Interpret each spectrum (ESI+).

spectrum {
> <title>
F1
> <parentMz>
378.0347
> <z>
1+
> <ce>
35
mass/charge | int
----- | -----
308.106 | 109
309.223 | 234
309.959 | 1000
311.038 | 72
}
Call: Reads as inorganic or metal-containing ion. A better scan would help confirm this. RT 35.4 min.

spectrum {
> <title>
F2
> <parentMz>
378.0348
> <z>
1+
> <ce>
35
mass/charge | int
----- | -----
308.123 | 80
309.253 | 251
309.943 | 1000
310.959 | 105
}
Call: Reads as inorganic or metal-containing ion. RT 35.1 min.

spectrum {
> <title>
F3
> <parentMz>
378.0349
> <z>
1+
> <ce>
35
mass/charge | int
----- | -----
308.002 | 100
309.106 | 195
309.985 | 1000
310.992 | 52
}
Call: Reads as inorganic or metal-containing ion. A better scan would help confirm this. RT 35.3 min.

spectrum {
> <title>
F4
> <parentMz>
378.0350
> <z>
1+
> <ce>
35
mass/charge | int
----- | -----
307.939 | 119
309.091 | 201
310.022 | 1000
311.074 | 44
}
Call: Reads as inorganic or metal-containing ion. A better scan would help confirm this. RT 35.3 min.

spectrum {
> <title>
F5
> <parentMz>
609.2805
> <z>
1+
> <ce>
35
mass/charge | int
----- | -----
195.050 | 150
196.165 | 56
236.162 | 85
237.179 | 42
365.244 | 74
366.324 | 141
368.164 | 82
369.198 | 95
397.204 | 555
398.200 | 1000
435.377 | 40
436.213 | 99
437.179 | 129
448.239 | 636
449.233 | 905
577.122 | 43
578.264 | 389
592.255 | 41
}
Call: Tentatively Reserpine, COC(=O)C1C2CC3c4[nH]c5cc(OC)ccc5c4CCN3CC2CC(OC(=O)c2cc(OC)c(OC)c(OC)c2)C1OC (C33H40N2O9, [M+H]+). A better scan would help confirm this. RT 35.2 min.
Structure candidates for C33H40N2O9 [M+H]+, most likely first: Reserpine, COC(=O)C1C2CC3c4[nH]c5cc(OC)ccc5c4CCN3CC2CC(OC(=O)c2cc(OC)c(OC)c(OC)c2)C1OC: 58%; Methoserpidine, COC(=O)C1C2CC3c4[nH]c5ccc(OC)cc5c4CCN3CC2CC(OC(=O)c2cc(OC)c(OC)c(OC)c2)C1OC: 8%; other: 34%
Annotated peaks: m/z 195.050 C6H11O7+; m/z 237.179 C10H25N2O4+; m/z 365.244 C20H33N2O4+; m/z 368.164 C25H22NO2+; m/z 369.198 C25H25N2O+; m/z 436.213 C26H30NO5+ (C7H11NO4 lost); m/z 437.179 C22H29O9+ (C11H12N2 lost); m/z 449.233 C28H33O5+ (C5H8N2O4 lost); m/z 592.255 C33H38NO9+ (NH3 lost)

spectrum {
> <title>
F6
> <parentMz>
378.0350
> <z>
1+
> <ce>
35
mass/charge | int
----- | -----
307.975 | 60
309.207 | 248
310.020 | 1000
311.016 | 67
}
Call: Reads as inorganic or metal-containing ion. A better scan would help confirm this. RT 35.2 min.

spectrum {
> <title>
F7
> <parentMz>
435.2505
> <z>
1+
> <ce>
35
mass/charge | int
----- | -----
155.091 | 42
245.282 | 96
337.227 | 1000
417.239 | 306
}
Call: Likely the lipid LPA 18:2 (C21H39O7P, [M+H]+). A better scan would help confirm this. RT 34.9 min.
Annotated peaks: m/z 417.239 C21H38O6P+ (H2O lost)

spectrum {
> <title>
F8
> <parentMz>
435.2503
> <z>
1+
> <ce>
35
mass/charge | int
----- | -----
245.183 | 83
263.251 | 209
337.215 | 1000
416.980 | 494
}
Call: Likely the lipid LPA 18:2 (C21H39O7P, [M+H]+). A better scan would help confirm this. RT 35.0 min.
Annotated peaks: m/z 337.215 C16H34O5P+ (C5H6O2 lost)

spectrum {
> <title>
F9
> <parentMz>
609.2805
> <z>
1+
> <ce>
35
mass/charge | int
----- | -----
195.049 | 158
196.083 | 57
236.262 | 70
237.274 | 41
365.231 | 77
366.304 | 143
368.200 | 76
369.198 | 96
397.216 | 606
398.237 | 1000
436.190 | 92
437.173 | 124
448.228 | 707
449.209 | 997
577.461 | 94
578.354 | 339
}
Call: Best ion formula, uncertain: C33H41N2O9+. A better scan would help confirm this. RT 35.3 min.
Annotated peaks: m/z 195.049 C6H11O7+; m/z 196.083 C6H14NO6+; m/z 368.200 C26H26NO+; m/z 369.198 C25H25N2O+; m/z 437.173 C24H25N2O6+ (C9H16O3 lost); m/z 448.228 C31H30NO2+ (C2H11NO7 lost)

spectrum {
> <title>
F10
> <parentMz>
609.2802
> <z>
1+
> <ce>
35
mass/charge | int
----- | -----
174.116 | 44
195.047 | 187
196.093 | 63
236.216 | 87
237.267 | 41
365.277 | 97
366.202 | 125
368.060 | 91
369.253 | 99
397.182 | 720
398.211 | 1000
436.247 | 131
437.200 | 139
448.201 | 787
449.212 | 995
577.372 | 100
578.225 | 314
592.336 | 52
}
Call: Tentatively Reserpine, COC(=O)C1C2CC3c4[nH]c5cc(OC)ccc5c4CCN3CC2CC(OC(=O)c2cc(OC)c(OC)c(OC)c2)C1OC (C33H40N2O9, [M+H]+). A better scan would help confirm this. RT 35.3 min.
Structure candidates for C33H40N2O9 [M+H]+, most likely first: Reserpine, COC(=O)C1C2CC3c4[nH]c5cc(OC)ccc5c4CCN3CC2CC(OC(=O)c2cc(OC)c(OC)c(OC)c2)C1OC: 58%; Methoserpidine, COC(=O)C1C2CC3c4[nH]c5ccc(OC)cc5c4CCN3CC2CC(OC(=O)c2cc(OC)c(OC)c(OC)c2)C1OC: 8%; other: 34%
Annotated peaks: m/z 369.253 C23H33N2O2+; m/z 397.182 C27H25O3+; m/z 398.211 C27H28NO2+; m/z 436.247 C27H34NO4+ (C6H7NO5 lost); m/z 437.200 C26H29O6+ (C7H12N2O3 lost); m/z 449.212 C31H29O3+ (C2H12N2O6 lost)

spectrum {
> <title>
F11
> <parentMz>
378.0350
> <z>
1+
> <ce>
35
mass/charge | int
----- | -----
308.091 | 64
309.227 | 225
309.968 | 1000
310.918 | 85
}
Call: Reads as inorganic or metal-containing ion. A better scan would help confirm this. RT 35.1 min.

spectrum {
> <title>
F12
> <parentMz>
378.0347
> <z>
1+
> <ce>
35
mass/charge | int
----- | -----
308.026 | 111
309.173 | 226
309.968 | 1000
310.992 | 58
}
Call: Reads as inorganic or metal-containing ion. A better scan would help confirm this. RT 35.0 min.

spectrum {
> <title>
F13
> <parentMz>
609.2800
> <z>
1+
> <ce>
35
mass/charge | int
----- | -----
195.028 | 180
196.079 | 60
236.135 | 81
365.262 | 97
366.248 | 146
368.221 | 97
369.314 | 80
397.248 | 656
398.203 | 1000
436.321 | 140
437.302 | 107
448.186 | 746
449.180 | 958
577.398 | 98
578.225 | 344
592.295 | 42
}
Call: Tentatively Reserpine, COC(=O)C1C2CC3c4[nH]c5cc(OC)ccc5c4CCN3CC2CC(OC(=O)c2cc(OC)c(OC)c(OC)c2)C1OC (C33H40N2O9, [M+H]+). A better scan would help confirm this. RT 35.4 min.
Structure candidates for C33H40N2O9 [M+H]+, most likely first: Reserpine, COC(=O)C1C2CC3c4[nH]c5cc(OC)ccc5c4CCN3CC2CC(OC(=O)c2cc(OC)c(OC)c(OC)c2)C1OC: 58%; Methoserpidine, COC(=O)C1C2CC3c4[nH]c5ccc(OC)cc5c4CCN3CC2CC(OC(=O)c2cc(OC)c(OC)c(OC)c2)C1OC: 8%; other: 34%
Annotated peaks: m/z 195.028 C9H7O5+; m/z 368.221 C23H30NO3+; m/z 397.248 C24H33N2O3+; m/z 449.180 C23H29O9+ (C10H12N2 lost)

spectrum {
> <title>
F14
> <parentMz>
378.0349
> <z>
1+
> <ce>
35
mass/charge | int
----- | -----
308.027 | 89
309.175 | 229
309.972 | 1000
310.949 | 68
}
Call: Reads as inorganic or metal-containing ion. RT 35.2 min.

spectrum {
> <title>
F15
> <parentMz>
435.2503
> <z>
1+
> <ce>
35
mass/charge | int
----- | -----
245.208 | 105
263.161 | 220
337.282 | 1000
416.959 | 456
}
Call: Best ion formula, uncertain: C21H40O7P+. A better scan would help confirm this. Much of the strong signal is not assigned to this ion. RT 35.1 min.

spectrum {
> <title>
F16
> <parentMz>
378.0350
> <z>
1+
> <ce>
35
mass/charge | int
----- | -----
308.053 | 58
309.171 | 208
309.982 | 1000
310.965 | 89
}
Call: Reads as inorganic or metal-containing ion. A better scan would help confirm this. RT 35.0 min.

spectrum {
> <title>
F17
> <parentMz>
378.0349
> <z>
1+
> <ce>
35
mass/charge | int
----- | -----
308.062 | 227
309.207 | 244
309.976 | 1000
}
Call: Reads as inorganic or metal-containing ion. A better scan would help confirm this. RT 35.2 min.

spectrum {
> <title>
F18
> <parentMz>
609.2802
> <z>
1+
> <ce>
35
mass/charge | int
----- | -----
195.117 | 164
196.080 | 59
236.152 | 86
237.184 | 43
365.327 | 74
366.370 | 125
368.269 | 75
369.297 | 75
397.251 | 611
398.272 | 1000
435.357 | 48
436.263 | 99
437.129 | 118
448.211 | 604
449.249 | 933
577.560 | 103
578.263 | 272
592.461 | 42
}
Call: Tentatively Reserpine, COC(=O)C1C2CC3c4[nH]c5cc(OC)ccc5c4CCN3CC2CC(OC(=O)c2cc(OC)c(OC)c(OC)c2)C1OC (C33H40N2O9, [M+H]+). A better scan would help confirm this. RT 35.2 min.
Structure candidates for C33H40N2O9 [M+H]+, most likely first: Reserpine, COC(=O)C1C2CC3c4[nH]c5cc(OC)ccc5c4CCN3CC2CC(OC(=O)c2cc(OC)c(OC)c(OC)c2)C1OC: 58%; Methoserpidine, COC(=O)C1C2CC3c4[nH]c5ccc(OC)cc5c4CCN3CC2CC(OC(=O)c2cc(OC)c(OC)c(OC)c2)C1OC: 8%; other: 34%
Annotated peaks: m/z 195.117 C15H15+; m/z 196.080 C6H14NO6+; m/z 237.184 C15H25O2+; m/z 436.263 C31H34NO+ (C2H7NO8 lost); m/z 448.211 C27H30NO5+ (C6H11NO4 lost)

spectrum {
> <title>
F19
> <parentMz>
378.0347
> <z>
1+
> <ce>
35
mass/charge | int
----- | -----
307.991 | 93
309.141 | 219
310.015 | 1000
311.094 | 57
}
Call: Reads as inorganic or metal-containing ion. A better scan would help confirm this. RT 35.0 min.

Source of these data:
Listed for the study as a whole: Jatropha curcas, blank sample
Instrument: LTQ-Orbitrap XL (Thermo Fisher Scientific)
Sample metadata: isolate: KDRI2022_SE15_JC0004; dev stage: stage 4; tissue: fruit; organism: Jatropha curcas
Project: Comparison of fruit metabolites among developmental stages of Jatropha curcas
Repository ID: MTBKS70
